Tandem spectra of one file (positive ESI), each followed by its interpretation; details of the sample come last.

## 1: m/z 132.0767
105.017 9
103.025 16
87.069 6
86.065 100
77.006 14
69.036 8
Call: Ion C4H10N3O2+, likely [M+H]+ of C4H9N3O2; structure open. Some main peaks are unassigned, so the spectrum may be mixed. Retention 0.4 min.

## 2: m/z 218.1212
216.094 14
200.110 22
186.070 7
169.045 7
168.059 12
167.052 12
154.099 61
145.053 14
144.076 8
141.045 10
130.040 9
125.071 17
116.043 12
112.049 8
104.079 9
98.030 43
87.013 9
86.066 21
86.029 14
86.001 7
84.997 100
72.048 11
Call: Mass differences fit H2O to 200.110. No formula scored well. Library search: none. Retention 0.5 min.

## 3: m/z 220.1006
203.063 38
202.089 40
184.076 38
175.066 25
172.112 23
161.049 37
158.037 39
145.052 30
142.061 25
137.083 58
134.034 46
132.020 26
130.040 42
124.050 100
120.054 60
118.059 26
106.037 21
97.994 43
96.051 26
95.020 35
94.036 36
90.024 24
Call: Mass differences fit H2O to 202.089. By mass alone: 172.112 C12H14N+. No formula scored well. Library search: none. Retention 0.6 min.

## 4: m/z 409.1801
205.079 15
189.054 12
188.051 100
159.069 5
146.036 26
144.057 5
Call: No formula scored well. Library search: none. Retention 0.7 min.

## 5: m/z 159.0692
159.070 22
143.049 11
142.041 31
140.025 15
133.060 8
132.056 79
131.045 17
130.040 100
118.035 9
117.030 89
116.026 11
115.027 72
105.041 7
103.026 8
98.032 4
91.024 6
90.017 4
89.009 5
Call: Mass differences fit NH3 to 142.041. No formula scored well. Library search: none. Retention 0.8 min.

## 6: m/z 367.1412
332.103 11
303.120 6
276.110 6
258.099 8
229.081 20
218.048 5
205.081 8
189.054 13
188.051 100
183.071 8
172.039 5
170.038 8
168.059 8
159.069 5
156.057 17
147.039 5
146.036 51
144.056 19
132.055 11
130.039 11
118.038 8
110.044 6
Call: Mass differences fit H2O + NH3 to 332.103. By mass alone: 132.055 C7H6N3+, 130.039 C7H4N3+. No formula scored well. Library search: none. Retention 1.0 min.

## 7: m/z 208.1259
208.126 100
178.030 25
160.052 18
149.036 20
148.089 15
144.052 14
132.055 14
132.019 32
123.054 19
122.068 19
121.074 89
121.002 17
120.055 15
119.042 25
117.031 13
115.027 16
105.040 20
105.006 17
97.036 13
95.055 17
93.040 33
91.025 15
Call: No formula scored well. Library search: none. Retention 1.2 min.

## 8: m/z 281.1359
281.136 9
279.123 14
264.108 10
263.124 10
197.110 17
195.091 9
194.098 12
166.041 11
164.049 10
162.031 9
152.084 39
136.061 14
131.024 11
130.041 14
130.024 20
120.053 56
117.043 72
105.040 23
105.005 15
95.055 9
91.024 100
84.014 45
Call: Mass differences fit NH3 to 264.108. No formula scored well. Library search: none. Retention 1.4 min.

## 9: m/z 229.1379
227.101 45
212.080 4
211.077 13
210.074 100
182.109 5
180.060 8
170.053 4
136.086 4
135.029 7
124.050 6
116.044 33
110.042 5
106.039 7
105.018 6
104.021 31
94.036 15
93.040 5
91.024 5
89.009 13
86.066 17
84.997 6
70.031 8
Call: No formula scored well. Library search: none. Retention 1.5 min.

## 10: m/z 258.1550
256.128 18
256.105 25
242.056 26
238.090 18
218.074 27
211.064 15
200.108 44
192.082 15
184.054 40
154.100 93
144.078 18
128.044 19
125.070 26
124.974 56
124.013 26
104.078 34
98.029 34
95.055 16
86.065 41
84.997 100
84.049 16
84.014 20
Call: No formula scored well. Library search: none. Retention 1.5 min.

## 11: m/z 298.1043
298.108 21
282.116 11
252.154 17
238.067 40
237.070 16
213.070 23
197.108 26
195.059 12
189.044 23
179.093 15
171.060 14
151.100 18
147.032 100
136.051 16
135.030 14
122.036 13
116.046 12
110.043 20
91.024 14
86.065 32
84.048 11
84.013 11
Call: Mass differences fit C6H10O5 to 136.051. No formula scored well. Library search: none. Retention 1.8 min.

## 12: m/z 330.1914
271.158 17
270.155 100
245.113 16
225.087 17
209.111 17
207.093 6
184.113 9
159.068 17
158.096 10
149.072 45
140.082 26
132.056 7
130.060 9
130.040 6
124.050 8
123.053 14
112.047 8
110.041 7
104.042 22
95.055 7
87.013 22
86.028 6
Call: By mass alone: 140.082 C6H10N3O+, 130.040 C7H4N3+, 124.050 C5H6N3O+. No formula scored well. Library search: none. Retention 1.9 min.

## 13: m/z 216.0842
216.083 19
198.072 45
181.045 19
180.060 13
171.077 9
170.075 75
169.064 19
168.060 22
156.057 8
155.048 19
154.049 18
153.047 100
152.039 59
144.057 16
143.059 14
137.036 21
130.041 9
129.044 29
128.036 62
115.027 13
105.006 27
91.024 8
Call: No formula scored well. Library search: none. Retention 2.1 min.

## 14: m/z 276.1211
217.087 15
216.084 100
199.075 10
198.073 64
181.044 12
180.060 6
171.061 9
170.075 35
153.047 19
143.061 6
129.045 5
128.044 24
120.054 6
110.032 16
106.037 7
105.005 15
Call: Mass differences fit C6H6 to 198.073. By mass alone: 143.061 C9H7N2+. No formula scored well. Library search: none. Retention 2.1 min.

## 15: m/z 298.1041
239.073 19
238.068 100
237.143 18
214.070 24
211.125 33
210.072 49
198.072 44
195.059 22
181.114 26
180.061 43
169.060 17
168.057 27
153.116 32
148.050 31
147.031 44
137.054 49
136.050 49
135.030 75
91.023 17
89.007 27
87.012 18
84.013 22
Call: Mass differences fit C5H7NO3 to 169.060, C6H10O5 to 136.050. By mass alone: 169.060 C7H9N2O3+. No formula scored well. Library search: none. Retention 2.2 min.

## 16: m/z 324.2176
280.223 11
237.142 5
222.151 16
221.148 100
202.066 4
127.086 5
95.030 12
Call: Ion formula probably C18H30NO4+. This scan alone may not settle the call. Some main peaks are unassigned, so the spectrum may be mixed. Retention 2.4 min.

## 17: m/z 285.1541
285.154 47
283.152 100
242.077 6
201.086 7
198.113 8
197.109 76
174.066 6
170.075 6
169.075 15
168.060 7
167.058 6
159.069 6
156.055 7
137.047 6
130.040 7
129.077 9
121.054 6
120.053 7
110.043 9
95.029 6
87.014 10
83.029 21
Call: No formula scored well. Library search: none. Retention 2.4 min.

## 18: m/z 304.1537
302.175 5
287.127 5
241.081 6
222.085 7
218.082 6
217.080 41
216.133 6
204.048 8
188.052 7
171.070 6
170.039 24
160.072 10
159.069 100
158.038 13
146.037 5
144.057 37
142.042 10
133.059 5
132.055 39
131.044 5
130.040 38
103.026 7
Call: By mass alone: 132.055 C7H6N3+, 130.040 C7H4N3+. No formula scored well. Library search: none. Retention 2.5 min.

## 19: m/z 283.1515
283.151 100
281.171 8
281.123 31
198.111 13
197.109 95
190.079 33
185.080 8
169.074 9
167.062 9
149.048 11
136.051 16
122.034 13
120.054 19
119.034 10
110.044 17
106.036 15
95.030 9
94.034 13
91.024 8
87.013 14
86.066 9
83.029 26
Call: By mass alone: 122.034 C5H4N3O+. No formula scored well. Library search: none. Retention 2.5 min.

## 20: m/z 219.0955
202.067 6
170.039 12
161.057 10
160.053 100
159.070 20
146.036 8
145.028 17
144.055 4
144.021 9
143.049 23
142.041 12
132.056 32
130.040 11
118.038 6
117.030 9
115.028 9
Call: No formula scored well. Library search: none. Retention 2.6 min.

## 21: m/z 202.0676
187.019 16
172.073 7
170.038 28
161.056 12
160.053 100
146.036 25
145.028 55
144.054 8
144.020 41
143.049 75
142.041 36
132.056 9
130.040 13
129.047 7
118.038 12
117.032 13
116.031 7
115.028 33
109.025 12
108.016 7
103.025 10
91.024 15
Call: No formula scored well. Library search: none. Retention 2.6 min.

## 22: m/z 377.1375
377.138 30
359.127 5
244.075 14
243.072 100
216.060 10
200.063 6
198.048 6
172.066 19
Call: Ranked ion formulas (unconfirmed): C15H25N2O7S+ (score 0.08, explains 86%). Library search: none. Retention 2.6 min.

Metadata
Source: Agaricus semotus
Instrument: impact HD
Study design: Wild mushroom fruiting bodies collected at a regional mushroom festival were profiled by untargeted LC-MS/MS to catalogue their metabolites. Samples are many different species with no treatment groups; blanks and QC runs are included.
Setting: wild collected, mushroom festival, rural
Material: mushroom fruiting body tissue
Extract: methanol
Study: Mount Pisgah Mushrooms 2019 Samples
Repository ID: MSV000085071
